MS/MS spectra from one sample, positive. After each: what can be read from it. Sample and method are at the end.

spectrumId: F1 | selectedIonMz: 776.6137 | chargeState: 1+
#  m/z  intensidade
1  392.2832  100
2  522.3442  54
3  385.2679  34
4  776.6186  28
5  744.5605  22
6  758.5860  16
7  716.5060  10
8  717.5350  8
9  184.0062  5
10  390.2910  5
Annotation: Best ion formula, uncertain: C43H87NO8P+. This scan alone may not settle the call. Retention time: 21.1 min.

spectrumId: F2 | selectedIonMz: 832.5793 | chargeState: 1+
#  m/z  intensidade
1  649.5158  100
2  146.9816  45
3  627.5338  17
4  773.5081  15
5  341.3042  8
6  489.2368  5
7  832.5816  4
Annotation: Tentatively the lipid PC 38:4 (C46H84NO8P, [M+Na]+). (p = 0.50). Retention time: 20.6 min.
Assigned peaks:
146.9816: C2H5NaO4P+
341.3042: C21H41O3+
489.2368: C25H39NaO6P+
627.5338: C41H71O4+
773.5081: C43H75NaO8P+
832.5816: C46H84NNaO8P+ (precursor)

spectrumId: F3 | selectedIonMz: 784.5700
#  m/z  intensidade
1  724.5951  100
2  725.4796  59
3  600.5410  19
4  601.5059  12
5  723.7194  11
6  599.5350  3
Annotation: Best ion formula, uncertain: C42H82NNaO8P+. The selected precursor is its M+2 isotope peak. Retention time: 20.5 min.

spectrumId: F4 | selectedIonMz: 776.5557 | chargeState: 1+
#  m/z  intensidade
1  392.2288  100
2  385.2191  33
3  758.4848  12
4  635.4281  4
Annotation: The ion is C45H79NO7P+. This scan alone may not settle the call. Retention time: 21.4 min.

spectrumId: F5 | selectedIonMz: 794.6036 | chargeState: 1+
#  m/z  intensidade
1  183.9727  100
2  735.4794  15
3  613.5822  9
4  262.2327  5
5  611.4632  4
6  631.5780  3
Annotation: The ion is C46H85NO7P+. This scan alone may not settle the call. Much of the strong signal is not assigned to this ion. Retention time: 20.0 min.

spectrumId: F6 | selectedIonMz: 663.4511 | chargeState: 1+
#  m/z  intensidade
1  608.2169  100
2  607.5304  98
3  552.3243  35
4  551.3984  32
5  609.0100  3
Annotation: The ion is C42H64O4P+. This scan alone may not settle the call. Much of the strong signal is not assigned to this ion. Retention time: 21.0 min.

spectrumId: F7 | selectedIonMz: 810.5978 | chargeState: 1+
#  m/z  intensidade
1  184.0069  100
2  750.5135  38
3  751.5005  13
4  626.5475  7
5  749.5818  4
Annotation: Best ion formula, uncertain: C46H85NO8P+. (p = 0.64). Retention time: 20.6 min.
Assigned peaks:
626.5475: C41H72NO3+
749.5818: C45H82O6P+

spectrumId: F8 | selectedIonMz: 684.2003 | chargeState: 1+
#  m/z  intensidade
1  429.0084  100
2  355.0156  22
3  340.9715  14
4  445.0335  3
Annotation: Reads as siloxane background ion. This scan alone may not settle the call. (p = 0.93). Retention time: 21.6 min.

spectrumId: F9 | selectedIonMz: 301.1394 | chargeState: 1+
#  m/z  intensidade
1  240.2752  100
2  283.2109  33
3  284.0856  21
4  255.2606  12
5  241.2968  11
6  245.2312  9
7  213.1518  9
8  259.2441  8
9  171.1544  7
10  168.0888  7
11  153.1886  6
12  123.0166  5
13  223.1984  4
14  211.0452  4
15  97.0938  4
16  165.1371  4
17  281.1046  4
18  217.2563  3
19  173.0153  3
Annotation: The ion is C16H22NaO4+. Another ion of the same compound would help confirm this. Retention time: 20.8 min.

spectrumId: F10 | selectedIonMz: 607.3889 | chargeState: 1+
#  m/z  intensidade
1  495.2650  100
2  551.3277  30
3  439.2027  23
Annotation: Ion C38H56O4P+, likely [M+H]+ of C38H55O4P; structure open. Likely class: Organic phosphoric acids and derivatives. (p = 0.88). Retention time: 21.0 min.
Chance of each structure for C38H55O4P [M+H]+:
CC(C)(C)c1ccc(OP(=O)(Oc2ccc(C(C)(C)C)cc2C(C)(C)C)Oc2ccc(C(C)(C)C)cc2C(C)(C)C)cc1 (in silico): 16%
(2-tert-butylphenyl) bis(2,4-ditert-butylphenyl) phosphate, CC(C)(C)c1ccc(OP(=O)(Oc2ccccc2C(C)(C)C)Oc2ccc(C(C)(C)C)cc2C(C)(C)C)c(C(C)(C)C)c1: 4%
something else: 80%
Assigned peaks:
439.2027: C26H32O4P+
495.2650: C30H40O4P+
551.3277: C34H48O4P+

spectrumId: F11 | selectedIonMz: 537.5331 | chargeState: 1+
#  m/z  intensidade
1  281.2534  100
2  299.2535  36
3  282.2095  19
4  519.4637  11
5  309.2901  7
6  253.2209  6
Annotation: The ion is C34H69N2O2+. This scan alone may not settle the call. Much of the strong signal is not assigned to this ion. Retention time: 21.4 min.

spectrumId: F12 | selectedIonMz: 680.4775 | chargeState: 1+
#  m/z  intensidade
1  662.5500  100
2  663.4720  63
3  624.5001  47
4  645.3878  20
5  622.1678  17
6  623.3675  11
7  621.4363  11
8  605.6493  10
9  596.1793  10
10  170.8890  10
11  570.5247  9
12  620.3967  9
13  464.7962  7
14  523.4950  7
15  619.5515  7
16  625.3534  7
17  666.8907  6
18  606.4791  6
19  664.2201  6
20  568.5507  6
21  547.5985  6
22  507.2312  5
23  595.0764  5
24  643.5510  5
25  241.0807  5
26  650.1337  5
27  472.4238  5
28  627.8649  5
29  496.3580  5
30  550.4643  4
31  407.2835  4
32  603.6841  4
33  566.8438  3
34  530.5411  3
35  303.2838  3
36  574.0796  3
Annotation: Best ion formula, uncertain: C42H67NO4P+. Another ion of the same compound would help confirm this. Retention time: 21.0 min.

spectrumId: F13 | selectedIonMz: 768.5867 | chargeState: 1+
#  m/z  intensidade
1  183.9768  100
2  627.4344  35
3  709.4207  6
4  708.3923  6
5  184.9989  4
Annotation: Best ion formula, uncertain: C44H83NO7P+. This scan alone may not settle the call. (p = 0.83). Retention time: 20.1 min.

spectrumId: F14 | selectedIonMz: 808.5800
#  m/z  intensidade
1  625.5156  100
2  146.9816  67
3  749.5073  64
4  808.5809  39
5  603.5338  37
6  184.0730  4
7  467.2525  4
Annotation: Best ion formula, uncertain: C44H84NNaO8P+. Likely class: Glycerophospholipids. (p = 0.64). Retention time: 20.7 min.
Assigned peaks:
146.9816: C2H5NaO4P+
603.5338: C39H71O4+
749.5073: C41H75NaO8P+
808.5809: C44H84NNaO8P+ (precursor)

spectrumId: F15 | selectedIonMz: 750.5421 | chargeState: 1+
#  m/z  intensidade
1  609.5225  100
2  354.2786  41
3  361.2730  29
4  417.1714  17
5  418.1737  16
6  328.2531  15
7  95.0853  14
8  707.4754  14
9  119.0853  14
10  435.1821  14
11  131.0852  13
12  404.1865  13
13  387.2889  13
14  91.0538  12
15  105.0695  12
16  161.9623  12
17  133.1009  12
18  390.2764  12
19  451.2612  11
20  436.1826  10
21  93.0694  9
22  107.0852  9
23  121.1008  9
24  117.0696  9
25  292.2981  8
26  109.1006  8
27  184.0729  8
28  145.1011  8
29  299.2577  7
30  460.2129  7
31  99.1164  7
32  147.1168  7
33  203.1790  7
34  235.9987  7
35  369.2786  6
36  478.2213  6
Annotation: Best ion formula, uncertain: C43H77NO7P+. Likely class: Glycerophospholipids. (p = 0.77). Retention time: 19.9 min.
Assigned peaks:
91.0538: C7H7+
93.0694: C7H9+
95.0853: C7H11+
99.1164: C7H15+
105.0695: C8H9+
107.0852: C8H11+
109.1006: C8H13+
117.0696: C9H9+
119.0853: C9H11+
121.1008: C9H13+
131.0852: C10H11+
133.1009: C10H13+
145.1011: C11H13+
147.1168: C11H15+
184.0729: C5H15NO4P+
203.1790: C15H23+
299.2577: C18H35O3+
354.2786: C24H36NO+
361.2730: C23H37O3+
369.2786: C25H37O2+
387.2889: C25H39O3+
390.2764: C20H41NO4P+
451.2612: C25H40O5P+
609.5225: C41H69O3+

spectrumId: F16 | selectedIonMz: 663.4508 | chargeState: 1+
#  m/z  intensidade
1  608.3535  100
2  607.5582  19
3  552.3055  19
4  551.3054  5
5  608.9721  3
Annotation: The ion is C42H64O4P+. This scan alone may not settle the call. Much of the strong signal is not assigned to this ion. Retention time: 21.4 min.

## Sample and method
Instrument: LTQ Velos ETD
Study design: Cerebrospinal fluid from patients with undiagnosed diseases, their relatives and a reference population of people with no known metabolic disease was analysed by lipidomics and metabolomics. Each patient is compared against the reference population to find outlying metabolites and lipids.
Method: LC-MS/MS lipidomics, positive mode
Run type: pooled QC
Project: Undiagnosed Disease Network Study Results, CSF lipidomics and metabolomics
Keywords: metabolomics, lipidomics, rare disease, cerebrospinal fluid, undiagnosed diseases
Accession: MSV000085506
